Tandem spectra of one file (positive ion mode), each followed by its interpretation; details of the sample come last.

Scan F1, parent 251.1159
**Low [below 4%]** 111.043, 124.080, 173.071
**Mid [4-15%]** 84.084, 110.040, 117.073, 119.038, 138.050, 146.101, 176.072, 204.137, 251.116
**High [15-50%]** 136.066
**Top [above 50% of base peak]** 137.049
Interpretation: Ion formula C11H15N4O3+; adduct and structure open. This scan alone may not settle the call. Much of the strong signal is not assigned to this ion. RT 2.3 min.

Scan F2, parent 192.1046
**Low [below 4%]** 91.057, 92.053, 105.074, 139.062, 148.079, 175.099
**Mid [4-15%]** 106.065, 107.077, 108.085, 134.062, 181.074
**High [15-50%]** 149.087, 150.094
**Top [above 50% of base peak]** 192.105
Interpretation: Precursor loses C2H2O to 150.094. RT 2.4 min.

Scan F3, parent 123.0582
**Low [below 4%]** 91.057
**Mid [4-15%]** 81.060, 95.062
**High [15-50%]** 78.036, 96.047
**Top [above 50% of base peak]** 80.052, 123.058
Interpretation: Precursor loses HCN to 96.047, HNCO to 80.052. Small ions: 95.062 C5H7N2+. RT 2.2 min.

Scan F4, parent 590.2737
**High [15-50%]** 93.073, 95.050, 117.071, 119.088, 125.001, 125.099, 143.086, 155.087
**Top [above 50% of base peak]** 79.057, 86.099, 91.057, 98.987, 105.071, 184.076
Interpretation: Small ions: 155.087 C12H11+, 143.086 C11H11+, 117.071 C9H9+. RT 2.6 min.

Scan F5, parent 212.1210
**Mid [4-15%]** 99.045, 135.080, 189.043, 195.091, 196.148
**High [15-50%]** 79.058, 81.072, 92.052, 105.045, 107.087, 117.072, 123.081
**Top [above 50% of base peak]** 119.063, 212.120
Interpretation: Tentative composition C10H18N3S+. This scan alone may not settle the call. (p = 0.83). RT 2.4 min.
Ranked candidates for C10H17N3S [M+H]+: 19% Pramipexole, CCCNC1CCc2nc(N)sc2C1; 81% something else
Peak formulas, by exact mass: 212.120: C10H18N3S+ (precursor); 119.063: C4H11N2S+ (loss of C6H7N); 117.072: C6H13S+ (loss of C4H5N3); 105.045: C6H5N2+; 92.052: C3H10NS+

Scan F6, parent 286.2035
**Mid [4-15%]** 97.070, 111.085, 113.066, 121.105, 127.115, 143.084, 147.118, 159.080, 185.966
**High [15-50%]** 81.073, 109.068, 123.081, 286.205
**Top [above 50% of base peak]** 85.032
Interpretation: Ion formula C15H28NO4+; adduct and structure open. This scan alone may not settle the call. Much of the strong signal is not assigned to this ion. RT 2.4 min.

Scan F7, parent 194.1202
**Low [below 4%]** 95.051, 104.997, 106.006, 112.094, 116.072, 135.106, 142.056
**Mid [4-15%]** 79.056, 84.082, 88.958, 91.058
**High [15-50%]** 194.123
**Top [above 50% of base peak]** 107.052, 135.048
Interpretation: Candidate ion formulas, none certain: C8H20NO2S+ 0.55. The first would be C8H19NO2S as [M+H]+. Assuming C8H20NO2S+: fragments: 135.048 C5H11O2S+, 107.052 C4H11OS+, 91.058 C4H11S+, 84.082 C5H10N+, 79.056 C6H7+. Precursor loses C3H9N to 135.048. RT 2.2 min.

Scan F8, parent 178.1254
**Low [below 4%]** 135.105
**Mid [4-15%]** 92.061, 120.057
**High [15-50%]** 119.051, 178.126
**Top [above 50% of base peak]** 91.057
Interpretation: Candidate ion formulas, none certain: C8H20NOS+ 0.08. RT 2.2 min.

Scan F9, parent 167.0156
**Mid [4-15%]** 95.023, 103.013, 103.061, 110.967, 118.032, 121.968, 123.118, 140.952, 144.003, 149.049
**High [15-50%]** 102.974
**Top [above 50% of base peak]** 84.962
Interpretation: Reads as inorganic or metal-containing ion. (p = 0.80). RT 2.1 min.

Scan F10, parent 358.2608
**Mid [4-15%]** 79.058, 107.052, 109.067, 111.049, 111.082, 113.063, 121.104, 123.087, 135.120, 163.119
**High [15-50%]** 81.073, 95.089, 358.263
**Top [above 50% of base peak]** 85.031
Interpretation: Ion formula C19H36NO5+; adduct and structure open. This scan alone may not settle the call. Much of the strong signal is not assigned to this ion. RT 2.5 min.

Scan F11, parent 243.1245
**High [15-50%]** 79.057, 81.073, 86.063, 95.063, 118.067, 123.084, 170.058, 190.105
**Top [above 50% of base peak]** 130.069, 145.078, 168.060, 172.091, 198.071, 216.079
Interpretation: Precursor loses C6H10O5 to 81.073. RT 2.4 min.

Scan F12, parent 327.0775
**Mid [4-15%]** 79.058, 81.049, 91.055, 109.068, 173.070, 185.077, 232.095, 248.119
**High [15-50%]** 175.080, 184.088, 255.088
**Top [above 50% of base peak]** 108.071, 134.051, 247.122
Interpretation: Precursor loses SO3 to 247.122. Small ions: 91.055 C7H7+. RT 2.3 min.

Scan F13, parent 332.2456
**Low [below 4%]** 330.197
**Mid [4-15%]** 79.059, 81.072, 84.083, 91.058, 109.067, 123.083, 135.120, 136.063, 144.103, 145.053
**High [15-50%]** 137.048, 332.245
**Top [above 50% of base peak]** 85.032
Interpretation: Ion formula C17H34NO5+; adduct and structure open. This scan alone may not settle the call. Much of the strong signal is not assigned to this ion. RT 2.5 min.

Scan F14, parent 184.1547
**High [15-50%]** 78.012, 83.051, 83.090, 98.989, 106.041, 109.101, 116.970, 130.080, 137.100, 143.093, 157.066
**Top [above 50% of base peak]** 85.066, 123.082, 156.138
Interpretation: Unknown. RT 2.5 min.

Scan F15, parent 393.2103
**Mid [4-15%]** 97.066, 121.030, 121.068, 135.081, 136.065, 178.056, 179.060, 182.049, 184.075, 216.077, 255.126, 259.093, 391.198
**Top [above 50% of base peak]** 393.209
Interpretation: Small ions: 97.066 C6H9O+. RT 2.3 min.

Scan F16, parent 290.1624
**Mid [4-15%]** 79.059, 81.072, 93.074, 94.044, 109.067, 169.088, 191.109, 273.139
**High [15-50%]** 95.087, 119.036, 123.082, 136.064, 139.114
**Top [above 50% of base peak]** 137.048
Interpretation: Tentative composition C13H24NO6+. This scan alone may not settle the call. (p = 0.75). RT 2.3 min.
Peak formulas, by exact mass: 123.082: C8H11O+; 95.087: C7H11+

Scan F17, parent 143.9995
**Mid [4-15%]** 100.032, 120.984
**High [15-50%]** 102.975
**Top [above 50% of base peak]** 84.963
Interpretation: Reads as inorganic or metal-containing ion. (p = 0.80). RT 1.9 min.

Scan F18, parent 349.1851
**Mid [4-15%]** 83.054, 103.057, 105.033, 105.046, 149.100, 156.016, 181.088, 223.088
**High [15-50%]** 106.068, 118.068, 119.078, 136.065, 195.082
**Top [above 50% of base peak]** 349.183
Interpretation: Not annotated. RT 2.3 min.

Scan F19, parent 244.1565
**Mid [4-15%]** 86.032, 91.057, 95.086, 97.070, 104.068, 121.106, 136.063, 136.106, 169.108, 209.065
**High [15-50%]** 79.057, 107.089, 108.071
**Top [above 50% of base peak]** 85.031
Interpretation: Small ions: 95.086 C7H11+. RT 2.3 min.

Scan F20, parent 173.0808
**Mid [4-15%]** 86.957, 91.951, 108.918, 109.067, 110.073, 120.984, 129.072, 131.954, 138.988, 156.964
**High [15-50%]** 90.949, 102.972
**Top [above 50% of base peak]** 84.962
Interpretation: Reads as inorganic or metal-containing ion. (p = 0.80). RT 1.8 min.

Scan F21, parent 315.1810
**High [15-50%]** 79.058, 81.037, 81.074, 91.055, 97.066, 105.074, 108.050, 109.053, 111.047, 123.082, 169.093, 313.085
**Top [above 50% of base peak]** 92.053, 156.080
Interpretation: Small ions: 123.082 C8H11O+, 97.066 C6H9O+, 91.055 C7H7+. Possible markers: 91.055 (benzyl or tropylium). RT 2.4 min.

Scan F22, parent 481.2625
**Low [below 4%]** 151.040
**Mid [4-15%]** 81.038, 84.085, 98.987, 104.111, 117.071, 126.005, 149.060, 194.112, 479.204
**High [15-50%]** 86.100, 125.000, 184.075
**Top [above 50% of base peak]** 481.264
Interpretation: Small ions: 117.071 C9H9+. RT 2.3 min.

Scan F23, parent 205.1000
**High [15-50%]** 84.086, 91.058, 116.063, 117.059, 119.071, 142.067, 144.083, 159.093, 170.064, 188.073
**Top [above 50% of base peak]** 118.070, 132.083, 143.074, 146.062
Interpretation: Precursor loses NH3 to 188.073, H2O + NH3 to 170.064. RT 2.2 min.

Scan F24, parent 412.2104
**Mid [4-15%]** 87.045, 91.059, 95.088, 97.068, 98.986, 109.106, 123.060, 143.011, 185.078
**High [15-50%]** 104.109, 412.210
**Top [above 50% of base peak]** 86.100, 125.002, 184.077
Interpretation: Likely formula C17H34NO8P ([M+H]+, ion C17H35NO8P+). This scan alone may not settle the call. (p = 0.71). RT 2.3 min.
Peak formulas, by exact mass: 412.210: C17H35NO8P+ (precursor); 143.011: C2H8O5P+; 87.045: C4H7O2+

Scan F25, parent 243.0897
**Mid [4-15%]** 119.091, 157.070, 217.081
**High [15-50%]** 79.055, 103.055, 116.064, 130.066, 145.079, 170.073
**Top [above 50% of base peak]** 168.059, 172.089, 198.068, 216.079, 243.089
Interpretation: Ion formula C12H11N4O2+; adduct and structure open. This scan alone may not settle the call. Much of the strong signal is not assigned to this ion. RT 2.4 min.

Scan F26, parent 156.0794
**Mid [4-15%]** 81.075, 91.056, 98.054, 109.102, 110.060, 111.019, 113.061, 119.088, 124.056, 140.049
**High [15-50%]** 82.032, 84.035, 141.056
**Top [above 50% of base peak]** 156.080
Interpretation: Tentative composition C11H10N+. Possibly formed in the source. RT 2.5 min.

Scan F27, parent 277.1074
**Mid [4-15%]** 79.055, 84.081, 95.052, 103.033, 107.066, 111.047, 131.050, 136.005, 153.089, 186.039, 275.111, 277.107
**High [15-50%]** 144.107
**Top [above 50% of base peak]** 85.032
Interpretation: Tentative composition C15H17O5+. Much of the strong signal is not assigned to this ion. RT 2.3 min.

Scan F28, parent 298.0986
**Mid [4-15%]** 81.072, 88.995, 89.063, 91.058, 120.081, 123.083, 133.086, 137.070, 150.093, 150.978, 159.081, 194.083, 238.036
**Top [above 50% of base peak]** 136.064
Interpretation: Tentatively 5'-methylthioadenosine, CSCC1OC(n2cnc3c(N)ncnc32)C(O)C1O or a related isomer (C11H15N5O3S, [M+H]+). This scan alone may not settle the call. (p = 0.69). RT 2.3 min.
Ranked candidates for C11H15N5O3S [M+H]+: 37% 5'-methylthioadenosine, CSCC1OC(n2cnc3c(N)ncnc32)C(O)C1O; 3% CC1(n2cnc3c(N)ncnc32)OC(CO)C(O)C1S; 60% something else
Peak formulas, by exact mass: 150.093: C9H12NO+; 120.081: C8H10N+; 91.058: C4H11S+

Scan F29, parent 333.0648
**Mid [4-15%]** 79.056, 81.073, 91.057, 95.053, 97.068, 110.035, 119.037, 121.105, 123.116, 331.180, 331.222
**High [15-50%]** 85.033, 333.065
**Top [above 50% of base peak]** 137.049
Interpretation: Likely Sulfadimethoxine, COc1cc(NS(=O)(=O)c2ccc(N)cc2)nc(OC)n1 or a close isomer (C12H14N4O4S, [M+Na]+). This ion alone may not settle the call. (p = 0.75). RT 2.5 min.
Peak formulas, by exact mass: 333.065: C12H14N4NaO4S+ (precursor); 110.035: C4H4N3O+; 91.057: C4H11S+

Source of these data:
Species: Mus musculus
MS platform: maXis
Preparation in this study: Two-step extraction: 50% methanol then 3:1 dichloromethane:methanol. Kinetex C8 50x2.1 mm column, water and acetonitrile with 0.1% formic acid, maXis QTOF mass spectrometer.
Health: uninfected control
Material: heart tissue
Dataset: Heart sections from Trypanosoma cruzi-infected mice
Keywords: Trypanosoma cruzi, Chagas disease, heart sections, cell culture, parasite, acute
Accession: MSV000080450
